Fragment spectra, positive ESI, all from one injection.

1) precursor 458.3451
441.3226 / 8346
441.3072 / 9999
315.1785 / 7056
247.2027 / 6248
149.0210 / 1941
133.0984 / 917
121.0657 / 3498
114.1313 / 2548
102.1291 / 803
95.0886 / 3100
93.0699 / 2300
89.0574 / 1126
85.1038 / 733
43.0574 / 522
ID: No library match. Tentative formulas, best first: C23H49NNaO6+ 0.10. Neutral losses: NH3 to 441.3226. By mass alone: 102.1291 C6H16N+, 93.0699 C7H9+. Retention time: 11.7 min.

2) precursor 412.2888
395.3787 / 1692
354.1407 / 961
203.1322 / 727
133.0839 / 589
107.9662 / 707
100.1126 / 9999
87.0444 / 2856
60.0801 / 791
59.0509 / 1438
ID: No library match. Tentative formulas, best first: C23H42NO3S+ 0.15. By mass alone: 100.1126 C6H14N+, 87.0444 C4H7O2+, 60.0801 C3H10N+. Retention time: 11.9 min.

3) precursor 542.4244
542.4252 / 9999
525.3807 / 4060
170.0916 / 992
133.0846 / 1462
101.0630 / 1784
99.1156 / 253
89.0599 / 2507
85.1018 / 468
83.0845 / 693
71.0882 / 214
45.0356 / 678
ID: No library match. No confident formula. By mass alone: 89.0599 C4H9O2+, 85.1018 C6H13+, 83.0845 C6H11+. Retention time: 11.9 min.

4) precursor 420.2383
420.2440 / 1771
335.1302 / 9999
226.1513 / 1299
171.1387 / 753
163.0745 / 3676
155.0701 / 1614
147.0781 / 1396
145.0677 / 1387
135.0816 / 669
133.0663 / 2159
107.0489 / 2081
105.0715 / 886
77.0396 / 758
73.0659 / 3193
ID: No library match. No confident formula. By mass alone: 135.0816 C9H11O+, 77.0396 C6H5+, 73.0659 C4H9O+. Retention time: 11.9 min.

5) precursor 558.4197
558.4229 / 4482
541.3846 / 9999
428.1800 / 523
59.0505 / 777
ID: Best ion formula, uncertain: C27H60NO10+. The call may need more than this one scan. Retention time: 11.9 min.

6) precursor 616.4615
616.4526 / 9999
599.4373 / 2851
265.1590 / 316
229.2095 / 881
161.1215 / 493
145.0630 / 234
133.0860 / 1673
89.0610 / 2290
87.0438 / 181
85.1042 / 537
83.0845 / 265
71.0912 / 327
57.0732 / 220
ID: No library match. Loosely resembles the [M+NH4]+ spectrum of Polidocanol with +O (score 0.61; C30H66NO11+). No confident formula. Neutral losses: NH3 to 599.4373. By mass alone: 89.0610 C4H9O2+, 87.0438 C4H7O2+, 83.0845 C6H11+. Retention time: 12.0 min.

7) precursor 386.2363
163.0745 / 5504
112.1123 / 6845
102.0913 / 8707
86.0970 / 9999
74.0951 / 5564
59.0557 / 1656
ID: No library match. Tentative formulas, best first: C20H36NO4S+ 0.60. If right, neutral C20H35NO4S, [M+H]+. Under C20H36NO4S+: main product ions: 163.0745 C10H11O2+, 112.1123 C7H14N+, 102.0913 C5H12NO+, 86.0970 C5H12N+. Retention time: 12.1 min.

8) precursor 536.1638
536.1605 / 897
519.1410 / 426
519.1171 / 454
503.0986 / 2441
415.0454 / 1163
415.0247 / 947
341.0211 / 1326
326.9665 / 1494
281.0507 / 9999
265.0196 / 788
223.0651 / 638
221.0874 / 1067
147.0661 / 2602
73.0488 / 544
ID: Reads as siloxane background ion. Retention time: 12.1 min.

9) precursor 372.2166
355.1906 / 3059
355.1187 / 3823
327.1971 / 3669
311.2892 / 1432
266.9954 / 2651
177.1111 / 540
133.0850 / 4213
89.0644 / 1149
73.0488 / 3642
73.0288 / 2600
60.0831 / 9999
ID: Composition C22H30NO4+; not identified further. This ion alone may not settle the call. Retention time: 12.1 min.

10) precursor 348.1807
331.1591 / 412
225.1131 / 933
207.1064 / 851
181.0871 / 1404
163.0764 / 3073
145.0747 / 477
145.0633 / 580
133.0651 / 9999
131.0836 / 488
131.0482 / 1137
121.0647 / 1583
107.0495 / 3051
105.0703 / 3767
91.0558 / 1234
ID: C19H26NO5+; most likely C19H22O5 as [M+NH4]+. No structure assigned. Retention time: 12.2 min.
Possible structures for C19H22O5 [M+NH4]+ (probability): OCC(O)COc1ccc(Cc2ccc(OCC3CO3)cc2)cc1, p=14% | OCC(O)COc1ccccc1Cc1ccccc1OCC1CO1, p=6% | OCC(O)COc1ccccc1Cc1ccc(OCC2CO2)cc1, p=5% | something else, p=75%
Peaks: 91.0558 = C7H7+ | 105.0703 = C8H9+ | 107.0495 = C7H7O+ | 121.0647 = C8H9O+ | 133.0651 = C9H9O+ | 163.0764 = C10H11O2+ | 181.0871 = C10H13O3+ | 225.1131 = C12H17O4+

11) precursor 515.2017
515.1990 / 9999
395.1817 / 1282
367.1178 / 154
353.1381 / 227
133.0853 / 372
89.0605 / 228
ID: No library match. Tentative formulas, best first: C24H36O10P+ 0.12; C26H31N2O9+ 0.08. By mass alone: 89.0605 C4H9O2+. Retention time: 12.2 min.

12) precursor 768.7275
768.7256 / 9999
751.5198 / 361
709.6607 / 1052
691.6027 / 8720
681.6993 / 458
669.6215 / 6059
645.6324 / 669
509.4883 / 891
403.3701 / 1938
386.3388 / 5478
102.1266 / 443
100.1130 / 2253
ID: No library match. No confident formula. Neutral losses: C3H9N to 709.6607. By mass alone: 100.1130 C6H14N+. Retention time: 12.4 min.

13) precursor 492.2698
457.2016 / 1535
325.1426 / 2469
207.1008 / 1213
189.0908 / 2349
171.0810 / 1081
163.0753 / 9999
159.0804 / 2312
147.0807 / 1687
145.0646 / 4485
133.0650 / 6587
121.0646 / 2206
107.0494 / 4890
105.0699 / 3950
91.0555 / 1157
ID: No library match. Tentative formulas, best first: C25H38N3O7+ 0.17. By mass alone: 105.0699 C8H9+, 91.0555 C7H7+. Retention time: 12.5 min.

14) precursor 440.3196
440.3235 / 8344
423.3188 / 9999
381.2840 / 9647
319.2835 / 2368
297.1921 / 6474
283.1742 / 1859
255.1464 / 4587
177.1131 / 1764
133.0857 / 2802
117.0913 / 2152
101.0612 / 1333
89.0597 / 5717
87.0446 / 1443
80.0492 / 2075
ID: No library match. Tentative formulas, best first: C21H46NO8+ 0.19. By mass alone: 101.0612 C5H9O2+, 89.0597 C4H9O2+, 87.0446 C4H7O2+. Retention time: 12.5 min.

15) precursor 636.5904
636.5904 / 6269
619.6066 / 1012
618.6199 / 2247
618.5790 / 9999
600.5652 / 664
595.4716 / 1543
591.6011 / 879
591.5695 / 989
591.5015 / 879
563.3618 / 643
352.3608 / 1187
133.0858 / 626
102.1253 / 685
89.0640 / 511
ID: C40H78NO4+; most likely C40H77NO4 as [M+H]+. No structure assigned. Likely class: Sphingolipids. Retention time: 12.5 min.
Peaks: 352.3608 = C23H46NO+ | 591.5695 = C39H75O3+ | 618.5790 = C40H76NO3+ | 636.5904 = precursor

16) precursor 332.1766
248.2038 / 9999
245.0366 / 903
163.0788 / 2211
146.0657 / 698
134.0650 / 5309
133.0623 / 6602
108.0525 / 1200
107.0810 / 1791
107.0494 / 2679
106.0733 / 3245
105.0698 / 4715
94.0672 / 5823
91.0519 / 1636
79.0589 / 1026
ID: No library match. No confident formula. By mass alone: 107.0810 C3H11N2O2+, 105.0698 C8H9+. Retention time: 12.5 min.

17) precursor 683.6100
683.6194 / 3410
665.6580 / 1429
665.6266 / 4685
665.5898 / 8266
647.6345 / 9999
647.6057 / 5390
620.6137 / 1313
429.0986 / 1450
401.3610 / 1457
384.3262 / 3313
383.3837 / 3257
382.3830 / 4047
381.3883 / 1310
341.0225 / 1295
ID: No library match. No confident formula. Neutral losses: HCl to 647.6345. Retention time: 12.5 min.

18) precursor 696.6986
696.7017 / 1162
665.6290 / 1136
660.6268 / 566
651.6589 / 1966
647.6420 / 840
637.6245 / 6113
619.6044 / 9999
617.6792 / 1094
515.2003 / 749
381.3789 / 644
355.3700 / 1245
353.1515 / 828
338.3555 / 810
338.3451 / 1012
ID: Reads as inorganic or metal-containing ion. Retention time: 12.7 min.

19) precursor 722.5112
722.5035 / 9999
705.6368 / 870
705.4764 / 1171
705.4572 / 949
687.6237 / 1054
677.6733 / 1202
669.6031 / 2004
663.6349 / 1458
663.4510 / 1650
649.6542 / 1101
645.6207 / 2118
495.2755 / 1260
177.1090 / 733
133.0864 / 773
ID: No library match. No confident formula. Retention time: 12.7 min.

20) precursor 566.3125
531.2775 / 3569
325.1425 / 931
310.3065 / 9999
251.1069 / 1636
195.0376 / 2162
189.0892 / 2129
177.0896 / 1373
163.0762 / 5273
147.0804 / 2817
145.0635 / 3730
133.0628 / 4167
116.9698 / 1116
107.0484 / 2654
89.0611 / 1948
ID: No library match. No confident formula. Neutral losses: H2O + NH3 to 531.2775. By mass alone: 89.0611 C4H9O2+. Retention time: 12.8 min.

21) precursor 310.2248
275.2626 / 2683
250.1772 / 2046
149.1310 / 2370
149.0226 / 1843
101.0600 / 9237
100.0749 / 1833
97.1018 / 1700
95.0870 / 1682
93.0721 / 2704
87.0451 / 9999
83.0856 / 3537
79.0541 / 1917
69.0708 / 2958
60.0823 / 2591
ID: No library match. No confident formula. By mass alone: 97.1018 C7H13+, 95.0870 C7H11+, 87.0451 C4H7O2+, 83.0856 C6H11+, 79.0541 C6H7+, 69.0708 C5H9+. Retention time: 13.0 min.

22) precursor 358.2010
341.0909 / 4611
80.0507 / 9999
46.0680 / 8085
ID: Best ion formula, uncertain: C21H28NO4+. Retention time: 13.1 min.

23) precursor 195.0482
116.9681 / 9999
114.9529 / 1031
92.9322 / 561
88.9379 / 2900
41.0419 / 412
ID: Reads as inorganic or metal-containing ion. Retention time: 13.2 min.

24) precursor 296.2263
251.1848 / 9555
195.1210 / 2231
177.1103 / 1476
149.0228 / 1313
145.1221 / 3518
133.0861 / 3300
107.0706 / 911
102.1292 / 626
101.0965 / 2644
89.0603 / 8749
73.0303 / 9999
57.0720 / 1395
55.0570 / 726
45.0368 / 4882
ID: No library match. No confident formula. By mass alone: 107.0706 C4H11O3+, 102.1292 C6H16N+, 89.0603 C4H9O2+. Retention time: 13.2 min.

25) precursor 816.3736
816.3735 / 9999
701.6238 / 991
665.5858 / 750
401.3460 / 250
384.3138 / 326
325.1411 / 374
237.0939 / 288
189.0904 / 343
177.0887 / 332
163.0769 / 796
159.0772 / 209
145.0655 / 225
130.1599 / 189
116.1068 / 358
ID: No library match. No confident formula. By mass alone: 130.1599 C8H20N+. Retention time: 13.3 min.

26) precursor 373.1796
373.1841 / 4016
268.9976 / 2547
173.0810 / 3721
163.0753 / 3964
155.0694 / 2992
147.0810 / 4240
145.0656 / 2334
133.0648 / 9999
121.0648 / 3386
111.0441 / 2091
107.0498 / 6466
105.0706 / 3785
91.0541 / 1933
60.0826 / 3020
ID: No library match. Tentative formulas, best first: C17H29N2O5S+ 0.10. By mass alone: 105.0706 C8H9+, 91.0541 C7H7+. Retention time: 13.4 min.

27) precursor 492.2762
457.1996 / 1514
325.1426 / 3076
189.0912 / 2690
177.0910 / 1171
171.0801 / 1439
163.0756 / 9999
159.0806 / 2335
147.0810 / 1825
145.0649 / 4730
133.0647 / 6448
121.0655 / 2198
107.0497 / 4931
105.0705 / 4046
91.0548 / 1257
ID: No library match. Tentative formulas, best first: C30H38NO5+ 0.25. By mass alone: 105.0705 C8H9+, 91.0548 C7H7+. Retention time: 13.5 min.

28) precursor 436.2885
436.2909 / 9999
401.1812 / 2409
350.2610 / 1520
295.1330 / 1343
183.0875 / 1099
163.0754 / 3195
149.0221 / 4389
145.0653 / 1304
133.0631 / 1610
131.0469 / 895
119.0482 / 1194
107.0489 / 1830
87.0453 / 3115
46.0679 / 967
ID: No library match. No confident formula. By mass alone: 87.0453 C4H7O2+. Retention time: 13.6 min.

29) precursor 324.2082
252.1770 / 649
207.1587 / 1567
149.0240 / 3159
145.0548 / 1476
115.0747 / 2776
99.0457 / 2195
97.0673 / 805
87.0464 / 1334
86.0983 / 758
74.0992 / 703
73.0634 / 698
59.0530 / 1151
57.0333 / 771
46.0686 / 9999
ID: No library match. No confident formula. By mass alone: 57.0333 C3H5O+. Retention time: 13.8 min.

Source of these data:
Source given for the study: unidentified soil organisms
MS platform: TripleTOF 5600
Sample: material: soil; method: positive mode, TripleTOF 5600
Project: Nitrogen deposition soil samples
Tags: untargeted soil metabolomics
Repository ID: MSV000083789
